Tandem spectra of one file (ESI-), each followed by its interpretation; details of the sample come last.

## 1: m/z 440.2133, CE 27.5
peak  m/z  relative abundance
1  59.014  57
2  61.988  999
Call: Low-mass fragments fit 59.014 C2H3O2-. Formula candidates: C18H34NO11- 0.88.

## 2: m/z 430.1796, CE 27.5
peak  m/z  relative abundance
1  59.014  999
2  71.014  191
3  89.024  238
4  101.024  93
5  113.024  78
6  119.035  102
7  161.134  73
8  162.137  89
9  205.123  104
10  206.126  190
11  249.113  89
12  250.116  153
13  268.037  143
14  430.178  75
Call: Mass differences fit C6H12O6 to 250.116. Low-mass fragments fit 161.134 C12H17-, 113.024 C5H5O3-, 101.024 C4H5O3-, 89.024 C3H5O3-, 71.014 C3H3O2-, 59.014 C2H3O2-. Often a marker: 89.024 (lactate); isomers are possible.

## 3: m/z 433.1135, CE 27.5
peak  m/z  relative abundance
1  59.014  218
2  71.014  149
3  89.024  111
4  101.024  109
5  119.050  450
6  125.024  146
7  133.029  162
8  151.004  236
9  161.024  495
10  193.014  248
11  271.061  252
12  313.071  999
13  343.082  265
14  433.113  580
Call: Likely 8-C-Glucosylnaringenin, O=C1CC(c2ccc(O)cc2)Oc2c1c(O)cc(O)c2C1OC(CO)C(O)C(O)C1O or a close isomer (C21H22O10, [M-H]-). Likely class: Flavonoids.
Peak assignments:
  433.113: C21H21O10- (precursor)
  343.082: C18H15O7-
  313.071: C17H13O6-
  271.061: C15H11O5-
  193.014: C9H5O5-
  161.024: C9H5O3-
  133.029: C8H5O2-
  125.024: C6H5O3-
  119.050: C8H7O-
  101.024: C4H5O3-
  89.024: C3H5O3-
  71.014: C3H3O2-
  59.014: C2H3O2-
Ranked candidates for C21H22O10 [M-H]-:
  Hemiphloin, O=C1CC(c2ccc(O)cc2)Oc2cc(O)c(C3OC(CO)C(O)C(O)C3O)c(O)c21 0.17
  8-C-Glucosylnaringenin, O=C1CC(c2ccc(O)cc2)Oc2c1c(O)cc(O)c2C1OC(CO)C(O)C(O)C1O 0.13
  something else 0.70

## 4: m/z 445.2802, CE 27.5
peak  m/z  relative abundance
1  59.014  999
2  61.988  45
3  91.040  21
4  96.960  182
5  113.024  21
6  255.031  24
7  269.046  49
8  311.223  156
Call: Best ion formula, uncertain: C23H41O8-.
Peak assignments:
  311.223: C18H31O4-
  59.014: C2H3O2-

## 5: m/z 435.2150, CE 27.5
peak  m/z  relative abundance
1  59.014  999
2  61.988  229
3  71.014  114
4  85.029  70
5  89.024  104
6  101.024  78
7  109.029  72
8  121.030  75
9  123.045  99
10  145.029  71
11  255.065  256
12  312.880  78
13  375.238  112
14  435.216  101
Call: Low-mass fragments fit 101.024 C4H5O3-, 89.024 C3H5O3-, 85.029 C4H5O2-, 71.014 C3H3O2-, 59.014 C2H3O2-.

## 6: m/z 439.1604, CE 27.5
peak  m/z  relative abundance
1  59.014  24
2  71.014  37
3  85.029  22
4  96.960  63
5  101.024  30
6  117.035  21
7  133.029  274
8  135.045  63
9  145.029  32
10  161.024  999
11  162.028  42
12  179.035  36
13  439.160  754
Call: Tentatively Grandidentoside, O=C(C=Cc1ccc(O)c(O)c1)OC1C(OC2CCCCC2O)OC(CO)C(O)C1O or a related isomer (C21H28O10, [M-H]-).
Peak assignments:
  439.160: C21H27O10- (precursor)
  161.024: C9H5O3-
  135.045: C8H7O2-
  133.029: C8H5O2-
Ranked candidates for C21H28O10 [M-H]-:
  Grandidentoside, O=C(C=Cc1ccc(O)c(O)c1)OC1C(OC2CCCCC2O)OC(CO)C(O)C1O 0.19
  O=C(C=Cc1ccc(O)c(O)c1)OC1C(O)C(CO)OC(OC2CCCCC2O)C1O 0.07
  something else 0.74

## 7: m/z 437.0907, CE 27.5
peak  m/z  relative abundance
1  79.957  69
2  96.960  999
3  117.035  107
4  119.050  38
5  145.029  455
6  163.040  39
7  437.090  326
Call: Formula candidates: C20H21O9S- 0.69; C12H25N2O11S2- 0.28. If right, neutral C20H22O9S, [M-H]-. If C20H21O9S-: fragments: 145.029 C9H5O2-, 117.035 C8H5O-, 96.960 HO4S-.

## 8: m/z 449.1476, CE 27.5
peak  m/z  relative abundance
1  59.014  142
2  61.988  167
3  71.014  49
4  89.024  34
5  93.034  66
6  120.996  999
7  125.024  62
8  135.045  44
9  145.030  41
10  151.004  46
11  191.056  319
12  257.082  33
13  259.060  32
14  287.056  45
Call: Low-mass fragments fit 59.014 C2H3O2-. Formula candidates: C21H26N2O7P- 0.21.

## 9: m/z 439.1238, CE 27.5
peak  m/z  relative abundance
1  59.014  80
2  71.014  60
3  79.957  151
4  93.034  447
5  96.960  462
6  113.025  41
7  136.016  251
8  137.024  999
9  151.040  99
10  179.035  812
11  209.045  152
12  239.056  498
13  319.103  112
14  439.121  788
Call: Low-mass fragments fit 71.014 C3H3O2-, 59.014 C2H3O2-. Formula candidates: C24H23O6S- 0.12.

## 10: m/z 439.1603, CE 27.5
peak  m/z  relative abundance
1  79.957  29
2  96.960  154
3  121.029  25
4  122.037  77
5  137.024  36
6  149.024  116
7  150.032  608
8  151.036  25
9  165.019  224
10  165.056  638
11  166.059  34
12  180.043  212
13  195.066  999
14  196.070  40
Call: [M-H]- of C21H28O10; best candidate, uncertain: COc1cc(C(O)C(CO)Oc2c(OC)cc(C(O)C(O)CO)cc2OC)ccc1O.
Peak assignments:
  195.066: C10H11O4-
  180.043: C9H8O4-•
  165.056: C9H9O3-
  165.019: C8H5O4-
  150.032: C8H6O3-•
  149.024: C8H5O3-
Ranked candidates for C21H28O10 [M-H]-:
  COc1cc(C(O)C(CO)Oc2c(OC)cc(C(O)C(O)CO)cc2OC)ccc1O 0.64
  something else 0.36

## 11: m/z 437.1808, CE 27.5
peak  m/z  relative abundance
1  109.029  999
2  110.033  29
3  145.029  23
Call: Best ion formula, uncertain: C22H29O9-.
Peak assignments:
  109.029: C6H5O2-

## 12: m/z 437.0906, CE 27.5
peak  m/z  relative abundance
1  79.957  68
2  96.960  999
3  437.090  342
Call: C20H21O9S-; most likely C20H22O9S as [M-H]-. No structure assigned.
Peak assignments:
  437.090: C20H21O9S- (precursor)
  96.960: HO4S-
Ranked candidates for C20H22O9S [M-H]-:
  COc1cc(C2Oc3c(OC)cc(C=CCO)cc3C2COS(=O)(=O)O)ccc1O (in silico) 0.11
  COc1cc2ccc1Oc1cc(ccc1O)C(O)CC(=O)CCCC2OS(=O)(=O)O 0.03
  COc1cc(C2Oc3c(OC)cc(C4(O)CC4)cc3C2COS(=O)(=O)O)ccc1O (in silico) 0.03
  something else 0.83

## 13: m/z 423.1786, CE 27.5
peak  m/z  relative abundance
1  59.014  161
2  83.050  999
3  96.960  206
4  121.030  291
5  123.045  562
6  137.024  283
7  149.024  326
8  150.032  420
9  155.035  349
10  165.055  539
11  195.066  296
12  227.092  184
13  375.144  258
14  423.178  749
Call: Low-mass fragments fit 59.014 C2H3O2-.

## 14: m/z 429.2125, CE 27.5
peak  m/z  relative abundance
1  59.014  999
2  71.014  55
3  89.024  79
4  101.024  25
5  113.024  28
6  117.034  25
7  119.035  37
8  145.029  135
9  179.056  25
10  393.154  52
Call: C21H33O9-; most likely C21H34O9 as [M-H]-. No structure assigned.
Peak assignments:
  145.029: C9H5O2-
  89.024: C3H5O3-
  71.014: C3H3O2-
  59.014: C2H3O2-

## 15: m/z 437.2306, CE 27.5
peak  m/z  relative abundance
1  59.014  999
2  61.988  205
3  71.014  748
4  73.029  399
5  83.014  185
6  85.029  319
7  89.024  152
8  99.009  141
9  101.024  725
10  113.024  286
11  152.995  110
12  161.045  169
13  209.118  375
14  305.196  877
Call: Formula candidates: C20H38O8P- 0.84; C22H33N2O7- 0.13. If C20H38O8P-: fragments: 209.118 C12H17O3-, 161.045 C6H9O5-, 152.995 C3H6O5P-, 113.024 C5H5O3-, 101.024 C4H5O3-, 99.009 C4H3O3-, 89.024 C3H5O3-, 85.029 C4H5O2-, 83.014 C4H3O2-, 73.029 C3H5O2-, 71.014 C3H3O2-, 59.014 C2H3O2-.

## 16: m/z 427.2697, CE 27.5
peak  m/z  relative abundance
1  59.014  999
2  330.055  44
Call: Best ion formula, uncertain: C23H39O7-.
Peak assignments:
  59.014: C2H3O2-

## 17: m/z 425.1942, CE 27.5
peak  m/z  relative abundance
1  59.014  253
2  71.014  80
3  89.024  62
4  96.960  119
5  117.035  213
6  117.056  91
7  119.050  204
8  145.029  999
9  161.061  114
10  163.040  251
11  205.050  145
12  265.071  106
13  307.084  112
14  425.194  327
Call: Low-mass fragments fit 117.056 C5H9O3-, 89.024 C3H5O3-, 71.014 C3H3O2-, 59.014 C2H3O2-. Formula candidates: C20H29N2O8- 0.08.

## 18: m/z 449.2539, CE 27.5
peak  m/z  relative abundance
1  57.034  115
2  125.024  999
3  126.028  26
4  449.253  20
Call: Best ion formula, uncertain: C25H37O7-.
Peak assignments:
  449.253: C25H37O7- (precursor)
  125.024: C6H5O3-
  57.034: C3H5O-

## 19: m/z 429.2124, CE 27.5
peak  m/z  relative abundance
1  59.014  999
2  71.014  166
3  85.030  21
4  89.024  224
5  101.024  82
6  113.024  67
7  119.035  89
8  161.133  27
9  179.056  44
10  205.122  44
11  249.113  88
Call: C21H33O9-; most likely C21H34O9 as [M-H]-. No structure assigned.
Peak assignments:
  249.113: C14H17O4-
  179.056: C6H11O6-
  119.035: C4H7O4-
  113.024: C5H5O3-
  101.024: C4H5O3-
  89.024: C3H5O3-
  71.014: C3H3O2-
  59.014: C2H3O2-

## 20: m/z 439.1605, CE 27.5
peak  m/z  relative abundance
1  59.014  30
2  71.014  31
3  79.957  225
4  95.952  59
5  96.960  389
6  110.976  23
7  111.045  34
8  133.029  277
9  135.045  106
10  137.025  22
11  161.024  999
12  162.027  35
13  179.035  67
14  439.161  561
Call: Tentatively Grandidentoside, O=C(C=Cc1ccc(O)c(O)c1)OC1C(OC2CCCCC2O)OC(CO)C(O)C1O or a related isomer (C21H28O10, [M-H]-). Likely class: Cinnamic acids and derivatives.
Peak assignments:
  439.161: C21H27O10- (precursor)
  179.035: C9H7O4-
  161.024: C9H5O3-
  135.045: C8H7O2-
  133.029: C8H5O2-
Ranked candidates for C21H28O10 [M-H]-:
  Grandidentoside, O=C(C=Cc1ccc(O)c(O)c1)OC1C(OC2CCCCC2O)OC(CO)C(O)C1O 0.19
  O=C(C=Cc1ccc(O)c(O)c1)OC1C(O)C(CO)OC(OC2CCCCC2O)C1O 0.07
  something else 0.74

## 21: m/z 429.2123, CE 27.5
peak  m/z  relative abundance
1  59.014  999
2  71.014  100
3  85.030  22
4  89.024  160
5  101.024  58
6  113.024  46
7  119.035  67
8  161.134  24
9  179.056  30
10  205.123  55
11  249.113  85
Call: C21H33O9-; most likely C21H34O9 as [M-H]-. No structure assigned.
Peak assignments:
  249.113: C14H17O4-
  205.123: C13H17O2-
  119.035: C4H7O4-
  113.024: C5H5O3-
  101.024: C4H5O3-
  89.024: C3H5O3-
  71.014: C3H3O2-
  59.014: C2H3O2-

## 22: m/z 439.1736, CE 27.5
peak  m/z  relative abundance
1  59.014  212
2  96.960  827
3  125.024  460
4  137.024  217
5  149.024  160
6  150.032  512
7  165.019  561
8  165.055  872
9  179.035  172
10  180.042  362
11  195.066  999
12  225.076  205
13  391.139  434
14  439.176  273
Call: Low-mass fragments fit 59.014 C2H3O2-.

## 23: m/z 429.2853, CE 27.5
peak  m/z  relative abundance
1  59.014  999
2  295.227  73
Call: Best ion formula, uncertain: C23H41O7-.
Peak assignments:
  295.227: C18H31O3-
  59.014: C2H3O2-

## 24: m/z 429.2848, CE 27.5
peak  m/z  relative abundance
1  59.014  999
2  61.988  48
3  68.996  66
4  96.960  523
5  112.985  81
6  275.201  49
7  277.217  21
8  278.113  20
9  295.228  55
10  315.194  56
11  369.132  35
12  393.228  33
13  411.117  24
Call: Best ion formula, uncertain: C23H41O7-.
Peak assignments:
  295.228: C18H31O3-
  59.014: C2H3O2-

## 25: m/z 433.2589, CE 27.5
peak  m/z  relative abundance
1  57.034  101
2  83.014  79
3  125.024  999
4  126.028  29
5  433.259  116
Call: Best ion formula, uncertain: C25H37O6-.
Peak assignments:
  433.259: C25H37O6- (precursor)
  125.024: C6H5O3-
  83.014: C4H3O2-
  57.034: C3H5O-

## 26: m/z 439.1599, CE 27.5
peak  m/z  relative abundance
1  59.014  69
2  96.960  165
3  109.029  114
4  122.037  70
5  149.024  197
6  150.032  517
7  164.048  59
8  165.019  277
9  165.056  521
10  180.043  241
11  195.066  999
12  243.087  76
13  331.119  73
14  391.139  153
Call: [M-H]- of C21H28O10; best candidate, uncertain: COc1cc(C(O)C(CO)Oc2c(OC)cc(C(O)C(O)CO)cc2OC)ccc1O.
Peak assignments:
  391.139: C20H23O8-
  331.119: C18H19O6-
  243.087: C11H15O6-
  195.066: C10H11O4-
  180.043: C9H8O4-•
  165.056: C9H9O3-
  165.019: C8H5O4-
  150.032: C8H6O3-•
  149.024: C8H5O3-
  109.029: C6H5O2-
  59.014: C2H3O2-
Ranked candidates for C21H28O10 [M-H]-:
  COc1cc(C(O)C(CO)Oc2c(OC)cc(C(O)C(O)CO)cc2OC)ccc1O 0.64
  something else 0.36

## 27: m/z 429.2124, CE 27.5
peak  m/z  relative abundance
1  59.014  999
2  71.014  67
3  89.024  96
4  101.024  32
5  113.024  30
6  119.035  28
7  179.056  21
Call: C21H33O9-; most likely C21H34O9 as [M-H]-. No structure assigned.
Peak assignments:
  89.024: C3H5O3-
  71.014: C3H3O2-
  59.014: C2H3O2-

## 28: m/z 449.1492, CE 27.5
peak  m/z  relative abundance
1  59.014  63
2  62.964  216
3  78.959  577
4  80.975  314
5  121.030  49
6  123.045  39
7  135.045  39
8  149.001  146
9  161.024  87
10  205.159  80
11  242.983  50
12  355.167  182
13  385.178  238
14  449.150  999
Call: C19H31O8P2-; most likely C19H32O8P2 as [M-H]-. No structure assigned.
Peak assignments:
  449.150: C19H31O8P2- (precursor)
  355.167: C18H28O5P-
  242.983: C5H9O7P2-
  205.159: C14H21O-
  161.024: C9H5O3-
  149.001: C4H6O4P-
  135.045: C8H7O2-
  123.045: C7H7O2-
  121.030: C7H5O2-
  80.975: H2O3P-
  78.959: O3P-
  59.014: C2H3O2-

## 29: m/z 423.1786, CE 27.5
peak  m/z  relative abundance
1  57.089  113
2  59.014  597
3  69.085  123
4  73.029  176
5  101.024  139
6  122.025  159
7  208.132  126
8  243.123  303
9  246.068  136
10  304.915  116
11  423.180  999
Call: Low-mass fragments fit 101.024 C4H5O3-, 73.029 C3H5O2-, 59.014 C2H3O2-.

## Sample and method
Organism listed for the study: Salix chienii
Instrument: Q Exactive
Study: Reference metabolome of Salix chienii, several tissues, redundant spectra removed
